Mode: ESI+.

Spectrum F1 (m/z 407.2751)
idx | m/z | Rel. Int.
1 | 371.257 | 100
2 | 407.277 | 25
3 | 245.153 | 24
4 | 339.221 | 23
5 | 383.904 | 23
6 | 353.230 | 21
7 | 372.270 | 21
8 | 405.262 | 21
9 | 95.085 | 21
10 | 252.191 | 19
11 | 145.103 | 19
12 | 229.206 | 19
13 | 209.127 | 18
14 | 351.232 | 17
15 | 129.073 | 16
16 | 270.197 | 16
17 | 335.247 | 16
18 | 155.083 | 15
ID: Ion formula probably C24H39O5+. A better scan would help confirm this. Much of the strong signal is not assigned to this ion. Retention time: 4.3 min.

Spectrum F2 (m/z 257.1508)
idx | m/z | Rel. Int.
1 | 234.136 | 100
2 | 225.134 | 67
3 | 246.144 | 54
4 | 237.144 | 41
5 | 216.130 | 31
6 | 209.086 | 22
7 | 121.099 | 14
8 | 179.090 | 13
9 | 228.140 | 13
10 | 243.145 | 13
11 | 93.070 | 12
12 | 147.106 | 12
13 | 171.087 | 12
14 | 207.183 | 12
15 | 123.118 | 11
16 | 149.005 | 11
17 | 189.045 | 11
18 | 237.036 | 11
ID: Neutral losses: HF to 237.144. Small ions: 123.118 C9H15+, 93.070 C7H9+. No formula scored well. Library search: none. Retention time: 6.8 min.

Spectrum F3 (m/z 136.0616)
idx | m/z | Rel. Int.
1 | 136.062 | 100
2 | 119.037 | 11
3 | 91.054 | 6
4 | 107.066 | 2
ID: Ion formula probably C5H6N5+. Retention time: 0.4 min.

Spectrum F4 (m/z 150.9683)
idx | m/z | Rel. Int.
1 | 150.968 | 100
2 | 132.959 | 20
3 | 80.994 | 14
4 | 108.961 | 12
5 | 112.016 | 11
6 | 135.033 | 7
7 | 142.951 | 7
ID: Likely inorganic or metal-containing ion. A better scan would help confirm this. Retention time: 1.3 min.

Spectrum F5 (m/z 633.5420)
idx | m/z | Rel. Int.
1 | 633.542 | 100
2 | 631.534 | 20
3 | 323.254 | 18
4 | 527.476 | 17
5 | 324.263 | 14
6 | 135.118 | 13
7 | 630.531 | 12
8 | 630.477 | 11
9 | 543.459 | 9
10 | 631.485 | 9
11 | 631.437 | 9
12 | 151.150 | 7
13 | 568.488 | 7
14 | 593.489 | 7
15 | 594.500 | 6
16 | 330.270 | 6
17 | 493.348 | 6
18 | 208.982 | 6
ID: Small ions: 151.150 C11H19+, 135.118 C10H15+. No formula scored well. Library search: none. Retention time: 12.9 min.

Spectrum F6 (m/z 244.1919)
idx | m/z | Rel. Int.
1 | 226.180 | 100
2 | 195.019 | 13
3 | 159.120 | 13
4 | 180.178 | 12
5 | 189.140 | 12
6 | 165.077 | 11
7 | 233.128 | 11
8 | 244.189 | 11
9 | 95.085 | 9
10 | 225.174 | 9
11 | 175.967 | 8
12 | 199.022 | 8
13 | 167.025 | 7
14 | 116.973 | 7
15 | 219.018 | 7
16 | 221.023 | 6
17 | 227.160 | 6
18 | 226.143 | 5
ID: Neutral losses: H2O to 226.180. Fragment formulas: 226.180 C13H24NO2+, 95.085 C7H11+. Likely formula C13H25NO3 ([M+H]+, ion C13H26NO3+). Retention time: 4.8 min.
Chance of each structure for C13H25NO3 [M+H]+: N-Undecanoylglycine, CCCCCCCCCCC(=O)NCC(=O)O: 0.36 | none of these: 0.64

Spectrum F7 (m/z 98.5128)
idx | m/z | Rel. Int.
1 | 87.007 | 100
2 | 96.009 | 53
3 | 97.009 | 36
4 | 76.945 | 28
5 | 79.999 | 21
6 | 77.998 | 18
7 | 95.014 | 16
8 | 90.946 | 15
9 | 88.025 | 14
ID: No formula scored well. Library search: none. Retention time: 8.7 min.

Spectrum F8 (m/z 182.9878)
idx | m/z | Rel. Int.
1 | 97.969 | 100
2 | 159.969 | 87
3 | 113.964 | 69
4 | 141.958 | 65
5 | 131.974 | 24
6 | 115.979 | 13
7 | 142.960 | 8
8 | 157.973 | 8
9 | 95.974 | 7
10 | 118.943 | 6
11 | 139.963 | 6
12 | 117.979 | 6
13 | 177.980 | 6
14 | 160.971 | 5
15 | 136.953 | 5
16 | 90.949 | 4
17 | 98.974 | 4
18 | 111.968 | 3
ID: Likely inorganic or metal-containing ion. Retention time: 15.0 min.

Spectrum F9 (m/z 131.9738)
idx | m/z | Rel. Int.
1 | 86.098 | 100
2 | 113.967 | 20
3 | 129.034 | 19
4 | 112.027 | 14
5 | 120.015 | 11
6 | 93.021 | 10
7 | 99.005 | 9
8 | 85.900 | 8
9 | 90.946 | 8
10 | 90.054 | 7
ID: Probably not a sample metabolite as such: iron adduct ion, FeC2H6NO2+. Retention time: 3.4 min.

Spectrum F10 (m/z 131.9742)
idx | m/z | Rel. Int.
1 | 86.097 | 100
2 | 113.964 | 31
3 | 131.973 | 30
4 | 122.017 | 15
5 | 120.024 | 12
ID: Likely inorganic or metal-containing ion. A better scan would help confirm this. Retention time: 2.8 min.

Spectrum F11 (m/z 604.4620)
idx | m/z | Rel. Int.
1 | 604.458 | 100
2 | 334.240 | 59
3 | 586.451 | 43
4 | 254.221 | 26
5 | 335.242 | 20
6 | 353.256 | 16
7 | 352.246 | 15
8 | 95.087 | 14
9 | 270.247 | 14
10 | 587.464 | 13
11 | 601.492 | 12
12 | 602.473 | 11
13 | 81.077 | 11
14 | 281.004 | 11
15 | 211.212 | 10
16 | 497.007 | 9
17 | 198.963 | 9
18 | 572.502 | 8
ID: Neutral losses: H2O to 586.451. Small ions: 95.087 C7H11+. Ranked ion formulas (unconfirmed): C35H62N3O5+, score 0.09. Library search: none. Retention time: 11.6 min.

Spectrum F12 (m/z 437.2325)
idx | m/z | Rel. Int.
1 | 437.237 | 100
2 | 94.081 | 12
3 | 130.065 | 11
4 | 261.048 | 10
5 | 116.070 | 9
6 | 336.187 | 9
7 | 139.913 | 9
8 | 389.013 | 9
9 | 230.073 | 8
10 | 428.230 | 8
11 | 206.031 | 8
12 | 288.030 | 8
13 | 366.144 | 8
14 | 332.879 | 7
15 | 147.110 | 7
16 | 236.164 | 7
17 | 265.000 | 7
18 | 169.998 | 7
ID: Ion formula probably C18H38NaO10+. Another ion of the same compound would help confirm this. Retention time: 2.6 min.

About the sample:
Organism or sample type: Mus musculus
MS platform: maXis
Study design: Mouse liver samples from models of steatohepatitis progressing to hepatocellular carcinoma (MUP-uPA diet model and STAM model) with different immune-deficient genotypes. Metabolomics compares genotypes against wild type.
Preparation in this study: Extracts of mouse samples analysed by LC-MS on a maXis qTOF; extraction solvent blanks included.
Run details: genotype: wild type; model: MUP-uPA
Dataset: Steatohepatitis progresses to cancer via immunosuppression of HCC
